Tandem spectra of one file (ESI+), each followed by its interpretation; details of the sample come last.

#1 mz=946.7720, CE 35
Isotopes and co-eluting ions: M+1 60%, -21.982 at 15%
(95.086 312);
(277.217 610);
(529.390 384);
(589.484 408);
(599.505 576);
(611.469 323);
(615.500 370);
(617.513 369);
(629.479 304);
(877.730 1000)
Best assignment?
Tentative composition C57H104NO9+. (p = 0.72). It comes off at 493 s.
Annotated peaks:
- 95.086 = C7H11+
- 277.217 = C18H29O2+
- 529.390 = C33H53O5+
- 589.484 = C37H65O5+
- 599.505 = C39H67O4+
- 615.500 = C39H67O5+
- 617.513 = C39H69O5+
- 629.479 = C39H65O6+

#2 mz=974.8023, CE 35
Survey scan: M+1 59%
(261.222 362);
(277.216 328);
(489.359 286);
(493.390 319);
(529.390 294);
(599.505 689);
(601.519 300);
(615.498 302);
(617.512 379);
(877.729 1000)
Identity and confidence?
No formula scored well. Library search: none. It comes off at 493 s.

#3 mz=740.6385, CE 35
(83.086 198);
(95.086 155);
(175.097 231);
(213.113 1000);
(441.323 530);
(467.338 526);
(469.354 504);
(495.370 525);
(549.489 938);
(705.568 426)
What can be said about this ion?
The ion is C44H86NO7+. A better scan would help confirm this. (p = 0.92) The spectrum may be mixed. It comes off at 494 s.
Annotated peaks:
- 83.086 = C6H11+
- 95.086 = C7H11+
- 175.097 = C8H15O4+
- 213.113 = C11H17O4+
- 441.323 = C25H45O6+
- 469.354 = C27H49O6+
- 549.489 = C35H65O4+ (C9H21NO3 lost)

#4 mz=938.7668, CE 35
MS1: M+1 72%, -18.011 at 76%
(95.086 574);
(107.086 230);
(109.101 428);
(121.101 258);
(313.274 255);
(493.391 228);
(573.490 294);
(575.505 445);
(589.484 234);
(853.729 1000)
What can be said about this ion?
By mass alone: 121.101 C9H13+, 109.101 C8H13+, 107.086 C8H11+, 95.086 C7H11+. No formula scored well. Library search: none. It comes off at 494 s.

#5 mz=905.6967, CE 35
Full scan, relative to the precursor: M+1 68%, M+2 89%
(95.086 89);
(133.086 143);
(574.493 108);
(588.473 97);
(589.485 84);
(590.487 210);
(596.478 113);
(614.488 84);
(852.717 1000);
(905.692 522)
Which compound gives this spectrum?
By mass alone: 95.086 C7H11+. No formula scored well. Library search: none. It comes off at 494 s.

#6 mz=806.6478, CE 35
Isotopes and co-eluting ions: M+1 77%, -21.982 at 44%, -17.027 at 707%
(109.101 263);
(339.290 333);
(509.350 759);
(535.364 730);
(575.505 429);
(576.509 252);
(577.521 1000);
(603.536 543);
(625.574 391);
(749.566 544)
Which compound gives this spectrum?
Tentative composition C48H88NO8+. It comes off at 495 s.
Annotated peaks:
- 109.101 = C8H13+
- 339.290 = C21H39O3+
- 509.350 = C29H49O7+
- 535.364 = C31H51O7+
- 575.505 = C37H67O4+
- 577.521 = C37H69O4+
- 603.536 = C39H71O4+
- 625.574 = C46H73+ (C2H15NO8 lost)

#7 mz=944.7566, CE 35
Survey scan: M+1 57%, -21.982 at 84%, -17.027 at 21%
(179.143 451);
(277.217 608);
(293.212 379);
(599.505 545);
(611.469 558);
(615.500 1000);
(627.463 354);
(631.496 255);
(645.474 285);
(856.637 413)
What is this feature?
Tentative composition C57H102NO9+. It comes off at 495 s.
Annotated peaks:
- 179.143 = C12H19O+
- 277.217 = C18H29O2+
- 293.212 = C18H29O3+
- 599.505 = C39H67O4+
- 611.469 = C39H63O5+
- 615.500 = C39H67O5+
- 627.463 = C39H63O6+
- 631.496 = C39H67O6+
- 645.474 = C39H65O7+

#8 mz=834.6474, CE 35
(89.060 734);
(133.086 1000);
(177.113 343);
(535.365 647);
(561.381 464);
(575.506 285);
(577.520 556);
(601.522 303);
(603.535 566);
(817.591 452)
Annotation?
By mass alone: 89.060 C4H9O2+. Commonly read as 89.060 (polyethylene glycol unit), though other structures fit. No formula scored well. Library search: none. It comes off at 495 s.

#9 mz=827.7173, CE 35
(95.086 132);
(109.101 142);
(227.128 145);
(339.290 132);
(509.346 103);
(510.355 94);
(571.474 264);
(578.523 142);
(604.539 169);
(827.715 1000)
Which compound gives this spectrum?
By mass alone: 109.101 C8H13+, 95.086 C7H11+. No formula scored well. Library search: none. The spectrum may be mixed. It comes off at 495 s.

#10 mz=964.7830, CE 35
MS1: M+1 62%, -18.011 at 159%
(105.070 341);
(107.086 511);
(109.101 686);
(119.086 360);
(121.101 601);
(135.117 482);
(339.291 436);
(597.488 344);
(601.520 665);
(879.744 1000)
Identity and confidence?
Tentative composition C57H106NO10+. Another ion of the same compound would help confirm this. (p = 0.50). It comes off at 496 s.
Annotated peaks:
- 105.070 = C8H9+
- 107.086 = C8H11+
- 109.101 = C8H13+
- 119.086 = C9H11+
- 121.101 = C9H13+
- 135.117 = C10H15+
- 339.291 = C21H39O3+
- 601.520 = C39H69O4+

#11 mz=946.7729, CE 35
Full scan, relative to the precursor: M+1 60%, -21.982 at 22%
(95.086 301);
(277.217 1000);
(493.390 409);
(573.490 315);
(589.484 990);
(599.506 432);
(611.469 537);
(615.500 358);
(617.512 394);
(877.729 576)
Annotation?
Tentative composition C57H104NO9+. It comes off at 496 s.
Annotated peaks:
- 95.086 = C7H11+
- 277.217 = C18H29O2+
- 493.390 = C30H53O5+
- 573.490 = C37H65O4+
- 589.484 = C37H65O5+
- 599.506 = C39H67O4+
- 615.500 = C39H67O5+

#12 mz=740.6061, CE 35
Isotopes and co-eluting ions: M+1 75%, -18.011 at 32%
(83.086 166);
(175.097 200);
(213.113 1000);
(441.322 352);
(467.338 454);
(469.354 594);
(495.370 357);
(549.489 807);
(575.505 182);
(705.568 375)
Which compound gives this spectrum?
Tentative composition C43H82NO8+. It comes off at 496 s.
Annotated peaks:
- 83.086 = C6H11+
- 175.097 = C8H15O4+
- 213.113 = C11H17O4+
- 441.322 = C25H45O6+
- 467.338 = C27H47O6+
- 469.354 = C27H49O6+
- 495.370 = C29H51O6+
- 549.489 = C35H65O4+ (C8H17NO4 lost)
- 575.505 = C37H67O4+ (C6H15NO4 lost)
- 705.568 = C43H77O7+ (H2O + NH3 lost)

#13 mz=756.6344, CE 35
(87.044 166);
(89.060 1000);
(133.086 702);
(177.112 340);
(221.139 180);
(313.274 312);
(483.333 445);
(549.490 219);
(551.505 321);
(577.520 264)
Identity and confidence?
Tentative composition C44H86NO8+. A better scan would help confirm this. (p = 0.71) The spectrum may be mixed. It comes off at 497 s.
Annotated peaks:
- 87.044 = C4H7O2+
- 313.274 = C19H37O3+
- 549.490 = C35H65O4+
- 551.505 = C35H67O4+
- 577.520 = C37H69O4+ (C7H17NO4 lost)

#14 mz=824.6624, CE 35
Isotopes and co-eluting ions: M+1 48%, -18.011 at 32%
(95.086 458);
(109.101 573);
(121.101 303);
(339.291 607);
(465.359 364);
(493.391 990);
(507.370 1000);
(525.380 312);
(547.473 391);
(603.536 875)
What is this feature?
Tentative composition C48H90NO9+. It comes off at 497 s.
Annotated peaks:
- 95.086 = C7H11+
- 109.101 = C8H13+
- 121.101 = C9H13+
- 339.291 = C21H39O3+
- 465.359 = C28H49O5+
- 493.391 = C30H53O5+
- 507.370 = C30H51O6+
- 525.380 = C30H53O7+
- 547.473 = C35H63O4+
- 603.536 = C39H71O4+

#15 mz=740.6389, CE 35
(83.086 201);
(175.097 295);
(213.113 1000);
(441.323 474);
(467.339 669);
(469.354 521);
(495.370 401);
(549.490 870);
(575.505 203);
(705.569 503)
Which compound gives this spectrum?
The ion is C44H86NO7+. Likely class: Glycerolipids. A better scan would help confirm this. (p = 0.92) The spectrum may be mixed. It comes off at 498 s.
Annotated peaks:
- 83.086 = C6H11+
- 175.097 = C8H15O4+
- 213.113 = C11H17O4+
- 441.323 = C25H45O6+
- 469.354 = C27H49O6+
- 549.490 = C35H65O4+ (C9H21NO3 lost)

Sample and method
Organism or sample type: Homo sapiens
Acquired on: Obitrap ID-X Tribrid
Material: tibial bone
Time: 2-10 days (fresh, pre-placement)
Method: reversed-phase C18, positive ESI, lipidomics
Clinical group: deceased body donor
Decomposition stage: Fresh
Study: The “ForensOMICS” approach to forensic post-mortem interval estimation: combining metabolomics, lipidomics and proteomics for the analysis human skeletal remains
